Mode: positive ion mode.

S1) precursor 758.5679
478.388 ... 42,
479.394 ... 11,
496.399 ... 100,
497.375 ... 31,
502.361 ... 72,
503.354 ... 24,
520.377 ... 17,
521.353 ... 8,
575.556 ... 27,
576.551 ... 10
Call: Best ion formula, uncertain: C42H81NO8P+. Elutes at 829 s.
Annotated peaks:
  575.556: C35H76O3P+ loss of C7H5NO5
  520.377: C27H55NO6P+
  502.361: C27H53NO5P+
  497.375: C29H54O4P+
  496.399: C29H54NO5+
  478.388: C29H52NO4+

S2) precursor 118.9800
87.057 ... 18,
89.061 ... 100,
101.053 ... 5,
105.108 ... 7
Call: Likely inorganic or metal-containing ion. A better scan would help confirm this. Elutes at 829 s.

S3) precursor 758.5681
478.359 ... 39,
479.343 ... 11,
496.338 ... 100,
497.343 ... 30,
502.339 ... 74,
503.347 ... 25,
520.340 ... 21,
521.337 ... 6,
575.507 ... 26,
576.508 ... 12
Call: Best ion formula, uncertain: C42H81NO8P+. The call may need more than this one scan. Elutes at 830 s.
Annotated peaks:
  575.507: C37H67O4+ loss of C5H14NO4P
  520.340: C26H51NO7P+
  503.347: C27H52O6P+
  496.338: C24H51NO7P+

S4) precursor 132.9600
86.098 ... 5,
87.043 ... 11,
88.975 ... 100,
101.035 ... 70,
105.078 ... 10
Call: Likely inorganic or metal-containing ion. A better scan would help confirm this. Elutes at 830 s.

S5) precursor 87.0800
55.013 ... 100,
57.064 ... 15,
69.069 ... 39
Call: Best ion formula, uncertain: C5H11O+. A better scan would help confirm this. Some main peaks are unassigned, so the spectrum may be mixed. Elutes at 830 s.

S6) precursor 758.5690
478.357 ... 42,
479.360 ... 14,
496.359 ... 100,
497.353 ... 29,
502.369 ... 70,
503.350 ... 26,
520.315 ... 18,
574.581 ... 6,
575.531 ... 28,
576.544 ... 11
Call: Best ion formula, uncertain: C42H81NO8P+. A better scan would help confirm this. Elutes at 831 s.
Annotated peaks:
  576.544: C34H75NO3P+ loss of C8H6O5
  503.350: C27H52O6P+

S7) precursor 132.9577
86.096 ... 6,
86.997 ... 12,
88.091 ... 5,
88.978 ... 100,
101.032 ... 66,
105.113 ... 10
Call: Likely inorganic or metal-containing ion. A better scan would help confirm this. Elutes at 831 s.

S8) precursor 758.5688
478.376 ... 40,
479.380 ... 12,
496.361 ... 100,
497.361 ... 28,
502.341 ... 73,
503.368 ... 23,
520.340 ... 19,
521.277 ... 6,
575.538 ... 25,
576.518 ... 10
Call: Best ion formula, uncertain: C42H81NO8P+. Elutes at 832 s.

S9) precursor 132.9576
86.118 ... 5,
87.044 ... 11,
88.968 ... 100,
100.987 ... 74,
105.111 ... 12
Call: Likely inorganic or metal-containing ion. A better scan would help confirm this. Elutes at 832 s.

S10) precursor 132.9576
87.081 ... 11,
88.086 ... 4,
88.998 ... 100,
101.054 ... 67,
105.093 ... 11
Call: Likely inorganic or metal-containing ion. A better scan would help confirm this. Elutes at 833 s.

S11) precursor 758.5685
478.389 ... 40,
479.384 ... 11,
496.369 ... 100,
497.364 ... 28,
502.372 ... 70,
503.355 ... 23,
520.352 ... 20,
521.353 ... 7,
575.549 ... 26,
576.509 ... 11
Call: A weak lead: PC 34:2, C42H80NO8P, [M+H]+. A better scan would help confirm this. Elutes at 833 s.
Annotated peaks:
  575.549: C35H76O3P+ loss of C7H5NO5
  479.384: C26H56O5P+
  478.389: C29H52NO4+

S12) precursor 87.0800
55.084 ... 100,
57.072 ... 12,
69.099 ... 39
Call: The ion is C5H11O+. A better scan would help confirm this. Some main peaks are unassigned, so the spectrum may be mixed. Elutes at 833 s.

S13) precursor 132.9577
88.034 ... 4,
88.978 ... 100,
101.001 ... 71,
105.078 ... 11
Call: Likely inorganic or metal-containing ion. A better scan would help confirm this. Elutes at 833 s.

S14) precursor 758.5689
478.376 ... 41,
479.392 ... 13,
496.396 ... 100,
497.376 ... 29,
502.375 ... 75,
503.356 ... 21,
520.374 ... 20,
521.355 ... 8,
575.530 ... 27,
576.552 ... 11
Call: Best ion formula, uncertain: C42H81NO8P+. A better scan would help confirm this. Elutes at 834 s.
Annotated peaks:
  520.374: C27H55NO6P+
  497.376: C29H54O4P+

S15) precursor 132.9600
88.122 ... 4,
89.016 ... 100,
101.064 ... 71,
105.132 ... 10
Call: Likely inorganic or metal-containing ion. A better scan would help confirm this. Elutes at 834 s.

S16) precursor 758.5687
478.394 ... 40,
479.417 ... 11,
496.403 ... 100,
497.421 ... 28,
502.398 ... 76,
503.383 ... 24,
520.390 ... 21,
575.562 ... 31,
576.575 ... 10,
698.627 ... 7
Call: Best ion formula, uncertain: C42H81NO8P+. A better scan would help confirm this. Elutes at 835 s.
Annotated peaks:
  576.575: C38H74NO2+ loss of C4H7O6P
  503.383: C28H56O5P+
  502.398: C28H57NO4P+
  497.421: C30H57O5+

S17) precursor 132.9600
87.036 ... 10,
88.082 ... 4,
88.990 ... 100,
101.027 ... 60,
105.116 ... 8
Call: Likely inorganic or metal-containing ion. A better scan would help confirm this. Elutes at 835 s.

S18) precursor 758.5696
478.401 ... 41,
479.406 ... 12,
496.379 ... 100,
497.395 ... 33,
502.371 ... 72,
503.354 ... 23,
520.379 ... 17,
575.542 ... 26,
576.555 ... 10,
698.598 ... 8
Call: A weak lead: PC 34:2, C42H80NO8P, [M+H]+. Elutes at 836 s.
Annotated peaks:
  576.555: C41H70N+ loss of CH11O8P
  575.542: C38H71O3+ loss of C4H10NO5P
  520.379: C27H55NO6P+
  497.395: C26H58O6P+
  496.379: C25H55NO6P+
  478.401: C26H57NO4P+

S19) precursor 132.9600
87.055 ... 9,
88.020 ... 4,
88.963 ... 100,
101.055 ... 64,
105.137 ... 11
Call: Likely inorganic or metal-containing ion. A better scan would help confirm this. Elutes at 836 s.

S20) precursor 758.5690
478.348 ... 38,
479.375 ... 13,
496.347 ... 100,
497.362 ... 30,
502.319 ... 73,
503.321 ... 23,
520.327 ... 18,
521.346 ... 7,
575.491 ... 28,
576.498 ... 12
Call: Best ion formula, uncertain: C42H81NO8P+. A better scan would help confirm this. Some main peaks are unassigned, so the spectrum may be mixed. Elutes at 836 s.

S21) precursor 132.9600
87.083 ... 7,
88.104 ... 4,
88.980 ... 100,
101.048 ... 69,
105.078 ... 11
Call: Likely inorganic or metal-containing ion. A better scan would help confirm this. Elutes at 837 s.

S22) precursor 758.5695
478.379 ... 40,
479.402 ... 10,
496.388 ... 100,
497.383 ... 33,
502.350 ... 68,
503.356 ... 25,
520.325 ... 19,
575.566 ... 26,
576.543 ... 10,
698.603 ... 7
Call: Best ion formula, uncertain: C42H81NO8P+. Elutes at 837 s.

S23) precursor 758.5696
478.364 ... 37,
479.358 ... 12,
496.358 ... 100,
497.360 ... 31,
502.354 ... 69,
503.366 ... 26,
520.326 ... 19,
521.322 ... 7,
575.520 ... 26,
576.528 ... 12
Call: Best ion formula, uncertain: C42H81NO8P+. A better scan would help confirm this. Elutes at 838 s.
Annotated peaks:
  521.322: C26H50O8P+
  502.354: C23H53NO8P+
  478.364: C25H53NO5P+

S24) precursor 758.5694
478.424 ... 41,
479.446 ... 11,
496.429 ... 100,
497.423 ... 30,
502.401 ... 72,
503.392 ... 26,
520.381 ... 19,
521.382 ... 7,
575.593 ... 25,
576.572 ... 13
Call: Best ion formula, uncertain: C42H81NO8P+. A better scan would help confirm this. Elutes at 839 s.
Annotated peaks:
  576.572: C38H74NO2+ loss of C4H7O6P
  502.401: C28H57NO4P+
  497.423: C30H57O5+
  479.446: C31H59O3+
  478.424: C30H56NO3+

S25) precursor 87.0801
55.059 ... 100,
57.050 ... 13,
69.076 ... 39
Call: Best ion formula, uncertain: C5H11O+. A better scan would help confirm this. Some main peaks are unassigned, so the spectrum may be mixed. Elutes at 840 s.

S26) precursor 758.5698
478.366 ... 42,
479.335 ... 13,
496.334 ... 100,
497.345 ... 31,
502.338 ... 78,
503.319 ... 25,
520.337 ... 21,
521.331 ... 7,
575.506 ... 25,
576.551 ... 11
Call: Best ion formula, uncertain: C42H81NO8P+. A better scan would help confirm this. Elutes at 840 s.
Annotated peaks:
  575.506: C37H67O4+ loss of C5H14NO4P
  520.337: C26H51NO7P+
  478.366: C25H53NO5P+

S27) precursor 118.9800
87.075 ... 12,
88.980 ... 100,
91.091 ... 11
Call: Likely inorganic or metal-containing ion. A better scan would help confirm this. Elutes at 841 s.

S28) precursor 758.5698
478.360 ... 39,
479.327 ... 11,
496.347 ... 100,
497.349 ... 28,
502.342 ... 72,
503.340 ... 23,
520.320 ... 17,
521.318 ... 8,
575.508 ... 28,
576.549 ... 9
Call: Best ion formula, uncertain: C42H81NO8P+. Elutes at 841 s.
Annotated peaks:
  575.508: C37H67O4+ loss of C5H14NO4P

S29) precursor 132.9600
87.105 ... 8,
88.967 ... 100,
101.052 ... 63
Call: Likely inorganic or metal-containing ion. A better scan would help confirm this. Elutes at 842 s.

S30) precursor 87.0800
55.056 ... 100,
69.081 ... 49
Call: Best ion formula, uncertain: C5H11O+. A better scan would help confirm this. Some main peaks are unassigned, so the spectrum may be mixed. Elutes at 842 s.

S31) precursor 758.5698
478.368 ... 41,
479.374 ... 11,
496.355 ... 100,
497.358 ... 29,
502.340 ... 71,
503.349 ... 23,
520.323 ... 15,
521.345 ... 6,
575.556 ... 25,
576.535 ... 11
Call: Best ion formula, uncertain: C42H81NO8P+. Elutes at 842 s.
Annotated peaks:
  576.535: C37H70NO3+ loss of C5H11O5P
  575.556: C35H76O3P+ loss of C7H5NO5
  503.349: C27H52O6P+
  496.355: C28H51NO4P+
  478.368: C25H53NO5P+

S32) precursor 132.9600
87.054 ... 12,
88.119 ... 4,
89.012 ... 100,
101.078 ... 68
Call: Likely inorganic or metal-containing ion. A better scan would help confirm this. Elutes at 843 s.

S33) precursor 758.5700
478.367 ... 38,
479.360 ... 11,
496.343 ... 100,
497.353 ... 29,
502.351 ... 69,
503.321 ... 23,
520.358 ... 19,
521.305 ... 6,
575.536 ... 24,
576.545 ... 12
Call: Best ion formula, uncertain: C42H81NO8P+. A better scan would help confirm this. Elutes at 843 s.
Annotated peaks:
  502.351: C23H53NO8P+
  496.343: C24H51NO7P+
  478.367: C25H53NO5P+

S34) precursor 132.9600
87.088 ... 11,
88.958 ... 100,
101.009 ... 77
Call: Likely inorganic or metal-containing ion. A better scan would help confirm this. Elutes at 844 s.

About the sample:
Species: Homo sapiens
Mass spectrometer: LTQ Orbitrap Velos (Thermo Scientific)
Material: maternal plasma
Study: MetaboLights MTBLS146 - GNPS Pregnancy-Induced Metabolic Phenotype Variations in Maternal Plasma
